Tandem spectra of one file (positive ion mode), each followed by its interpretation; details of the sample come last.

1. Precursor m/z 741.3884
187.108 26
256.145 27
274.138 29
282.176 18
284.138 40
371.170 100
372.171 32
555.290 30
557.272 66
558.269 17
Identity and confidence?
Likely formula C36H52N8O9 ([M+H]+, ion C36H53N8O9+). Class: Polypeptides. (p = 0.89). tR 3.9 min.
Fragment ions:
  256.145 C15H18N3O+
  187.108 C8H15N2O3+

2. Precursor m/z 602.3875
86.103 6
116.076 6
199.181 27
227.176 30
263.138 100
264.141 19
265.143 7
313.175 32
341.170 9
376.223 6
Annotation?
Likely formula C32H51N5O6 ([M+H]+, ion C32H52N5O6+). Class: Polypeptides. (p = 0.90). tR 4.6 min.
Candidates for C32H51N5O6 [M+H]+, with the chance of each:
  CCC(C)C(N)C(=O)NC(C(=O)NC(C(=O)N1CCCC1C(=O)NC(Cc1ccccc1)C(=O)O)C(C)CC)C(C)CC (in silico) 0.11
  none of these 0.89
Fragment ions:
  376.223 C20H30N3O4+
  341.170 C16H25N2O6+
  227.176 C12H23N2O2+
  199.181 C11H23N2O+

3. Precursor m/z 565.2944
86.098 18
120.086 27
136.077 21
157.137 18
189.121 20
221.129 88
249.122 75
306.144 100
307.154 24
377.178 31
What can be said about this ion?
Fragments with one fitting formula: 136.077 C8H10NO+, 86.098 C5H12N+. Commonly read as 136.077 (tyrosine immonium), 86.098 (leucine or isoleucine immonium), though other structures fit. tR 3.4 min.

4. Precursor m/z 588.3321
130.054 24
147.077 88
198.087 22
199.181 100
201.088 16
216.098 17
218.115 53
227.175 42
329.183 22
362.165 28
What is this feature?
Ion formula probably C25H46N7O9+. Another ion of the same compound would help confirm this. (p = 0.52). tR 2.8 min.
Fragment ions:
  227.175 C12H23N2O2+
  199.181 C11H23N2O+
  198.087 C8H12N3O3+
  147.077 C5H11N2O3+
  130.054 C8H6N2+•

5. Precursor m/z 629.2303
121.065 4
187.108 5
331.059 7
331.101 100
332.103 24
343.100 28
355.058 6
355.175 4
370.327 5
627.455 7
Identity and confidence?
Tentative formulas, best first: C34H38NaO10+ (score 0.11, explains 89%). tR 9.4 min.

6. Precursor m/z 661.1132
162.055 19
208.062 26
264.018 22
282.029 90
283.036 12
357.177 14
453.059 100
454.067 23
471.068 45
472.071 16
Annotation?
Unassigned. tR 2.9 min.

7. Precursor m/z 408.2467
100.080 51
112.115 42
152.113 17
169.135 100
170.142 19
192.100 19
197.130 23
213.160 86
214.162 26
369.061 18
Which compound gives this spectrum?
Fragments with one fitting formula: 169.135 C9H17N2O+. tR 4.0 min.

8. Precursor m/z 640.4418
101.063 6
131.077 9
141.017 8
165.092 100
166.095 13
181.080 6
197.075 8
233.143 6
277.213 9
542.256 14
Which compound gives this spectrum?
Ion formula probably C35H62NO9+. Another ion of the same compound would help confirm this. (p = 0.59). tR 7.5 min.
Fragment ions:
  165.092 C10H13O2+

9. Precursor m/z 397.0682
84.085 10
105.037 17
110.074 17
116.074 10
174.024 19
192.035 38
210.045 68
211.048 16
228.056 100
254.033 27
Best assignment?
Tentative formulas, best first: C16H17N2O8S+ (score 0.34, explains 82%). tR 2.7 min.

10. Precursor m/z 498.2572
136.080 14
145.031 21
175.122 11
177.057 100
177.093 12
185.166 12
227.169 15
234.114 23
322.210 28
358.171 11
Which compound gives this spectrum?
Tentatively Di-feruloyl-spermidine, COc1cc(C=CC(=O)NCCCCNCCCNC(=O)C=Cc2ccc(O)c(OC)c2)ccc1O (C27H35N3O6, [M+H]+). (p = 0.55). tR 3.8 min.
Candidates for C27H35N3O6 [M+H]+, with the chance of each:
  Di-feruloyl-spermidine, COc1cc(C=CC(=O)NCCCCNCCCNC(=O)C=Cc2ccc(O)c(OC)c2)ccc1O 0.55
  COc1cc(C=CC(=O)NCCCCN(CCCN)C(=O)C=Cc2ccc(O)c(OC)c2)ccc1O 0.17
  COc1cc(C=CC(=O)NCCCN(CCCCN)C(=O)C=Cc2ccc(O)c(OC)c2)ccc1O 0.08
  COc1cc(C=CC(=O)N(CCCCNCCCN)C(=O)C=Cc2ccc(O)c(OC)c2)ccc1O 0.04
  none of these 0.16
Fragment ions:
  234.114 C13H16NO3+
  185.166 C10H21N2O+
  177.057 C13H7N+•
  175.122 C11H15N2+

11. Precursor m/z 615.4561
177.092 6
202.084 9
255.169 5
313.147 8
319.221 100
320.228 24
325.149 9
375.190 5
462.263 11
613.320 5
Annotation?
Ion formula probably C36H64NaO6+. This scan alone may not settle the call. Much of the strong signal is not assigned to this ion. tR 7.3 min.

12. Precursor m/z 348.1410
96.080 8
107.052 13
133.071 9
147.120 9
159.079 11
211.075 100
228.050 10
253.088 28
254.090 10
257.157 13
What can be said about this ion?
Ion formula probably C18H22NO6+. (p = 0.55). tR 4.5 min.
Fragment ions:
  253.088 C16H13O3+
  228.050 C9H10NO6+
  211.075 C14H11O2+
  96.080 C6H10N+

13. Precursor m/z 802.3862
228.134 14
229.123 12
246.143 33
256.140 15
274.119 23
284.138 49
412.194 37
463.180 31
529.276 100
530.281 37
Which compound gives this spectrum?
Likely formula C40H51N9O9 ([M+H]+, ion C40H52N9O9+). (p = 0.88). tR 4.4 min.
Candidates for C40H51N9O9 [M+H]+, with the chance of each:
  CC(C)C(NC(=O)C(CCC(N)=O)NC(=O)C(Cc1c[nH]c2ccccc12)NC(=O)C1CCCN1C(=O)C(Cc1c[nH]c2ccccc12)NC(=O)C(N)CO)C(=O)O (in silico) 0.18
  none of these 0.82
Fragment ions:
  274.119 C14H16N3O3+
  229.123 C15H17O2+
  228.134 C10H18N3O3+

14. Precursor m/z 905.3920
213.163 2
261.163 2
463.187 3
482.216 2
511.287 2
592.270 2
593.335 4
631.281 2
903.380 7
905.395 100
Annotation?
Unassigned. tR 4.5 min.

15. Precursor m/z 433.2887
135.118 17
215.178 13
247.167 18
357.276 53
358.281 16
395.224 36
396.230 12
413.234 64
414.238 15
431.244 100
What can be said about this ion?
Ion formula C24H42NaO5+; adduct and structure open. Another ion of the same compound would help confirm this. Much of the strong signal is not assigned to this ion. tR 6.2 min.

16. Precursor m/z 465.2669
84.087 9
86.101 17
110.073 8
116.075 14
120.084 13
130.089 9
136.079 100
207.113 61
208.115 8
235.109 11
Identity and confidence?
Ion formula probably C23H37N4O6+. Much of the strong signal is not assigned to this ion. tR 3.5 min.

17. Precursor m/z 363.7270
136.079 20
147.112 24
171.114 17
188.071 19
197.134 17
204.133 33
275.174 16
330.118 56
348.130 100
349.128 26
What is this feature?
Fragments with one fitting formula: 147.112 C6H15N2O2+. tR 3.0 min.

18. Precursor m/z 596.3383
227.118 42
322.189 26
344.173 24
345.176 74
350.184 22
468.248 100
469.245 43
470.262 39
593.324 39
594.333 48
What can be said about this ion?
No annotation. tR 4.4 min.

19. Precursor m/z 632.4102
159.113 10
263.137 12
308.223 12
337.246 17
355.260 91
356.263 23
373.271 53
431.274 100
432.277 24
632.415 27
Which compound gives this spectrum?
No confident match or formula. tR 5.0 min.

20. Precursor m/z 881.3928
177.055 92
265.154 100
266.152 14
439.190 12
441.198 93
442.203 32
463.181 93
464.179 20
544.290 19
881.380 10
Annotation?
Ion formula C48H57N4O12+; adduct and structure open. This scan alone may not settle the call. (p = 0.95). tR 4.4 min.
Fragment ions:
  265.154 C14H21N2O3+
  177.055 C10H9O3+

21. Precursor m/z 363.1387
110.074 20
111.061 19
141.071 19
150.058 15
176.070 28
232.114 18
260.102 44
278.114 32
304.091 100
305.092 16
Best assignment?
Fragments with one fitting formula: 141.071 C11H9+. tR 2.4 min.

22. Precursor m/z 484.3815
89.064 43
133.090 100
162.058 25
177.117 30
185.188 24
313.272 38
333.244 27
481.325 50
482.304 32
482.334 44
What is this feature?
Ion formula probably C24H54NO8+. This scan alone may not settle the call. tR 6.6 min.

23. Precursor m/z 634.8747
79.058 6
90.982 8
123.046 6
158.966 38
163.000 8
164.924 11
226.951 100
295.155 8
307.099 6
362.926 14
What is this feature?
Reads as inorganic or metal-containing ion. (p = 0.80). tR 10.2 min.

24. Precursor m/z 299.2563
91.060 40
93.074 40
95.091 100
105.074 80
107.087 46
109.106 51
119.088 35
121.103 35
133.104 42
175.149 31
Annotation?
Likely formula C18H34O3 ([M+H]+, ion C18H35O3+). Much of the strong signal is not assigned to this ion. tR 6.9 min.

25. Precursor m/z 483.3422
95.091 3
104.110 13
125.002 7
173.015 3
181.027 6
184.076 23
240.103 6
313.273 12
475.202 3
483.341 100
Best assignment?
No annotation. tR 6.7 min.

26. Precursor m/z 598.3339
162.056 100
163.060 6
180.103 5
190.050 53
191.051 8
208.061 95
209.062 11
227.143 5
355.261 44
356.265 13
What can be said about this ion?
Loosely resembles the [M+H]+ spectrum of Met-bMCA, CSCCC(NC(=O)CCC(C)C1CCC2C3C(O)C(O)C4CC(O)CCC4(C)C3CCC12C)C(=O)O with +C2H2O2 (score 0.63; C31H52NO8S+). tR 6.0 min.

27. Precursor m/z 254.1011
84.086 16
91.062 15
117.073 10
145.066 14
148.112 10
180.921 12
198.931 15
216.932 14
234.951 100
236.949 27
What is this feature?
Fragments with one fitting formula: 148.112 C10H14N+. tR 2.2 min.

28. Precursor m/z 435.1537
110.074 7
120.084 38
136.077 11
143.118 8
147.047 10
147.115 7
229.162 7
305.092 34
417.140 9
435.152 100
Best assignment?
Fragments with one fitting formula: 136.077 C8H10NO+. Commonly read as 136.077 (tyrosine immonium), though other structures fit. Tentative formulas, best first: C19H28N2NaO6S+ (score 0.08, explains 86%). tR 3.8 min.

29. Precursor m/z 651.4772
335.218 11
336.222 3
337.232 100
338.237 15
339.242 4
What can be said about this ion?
Ion formula C36H68NaO8+; adduct and structure open. Another ion of the same compound would help confirm this. tR 5.8 min.

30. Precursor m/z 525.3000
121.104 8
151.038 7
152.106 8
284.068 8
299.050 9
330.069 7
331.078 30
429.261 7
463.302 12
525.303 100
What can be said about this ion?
Unknown. tR 5.1 min.

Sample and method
Organism or sample type: Mus musculus
Mass spectrometer: maXis 4G
Time: time point 3
Material: feces
Treatment: phenylalanocholic, leucocholic and tyrosocholic acid gavage
Extract: methanol-water (7:3)
Study: Bile acids gavage experiment
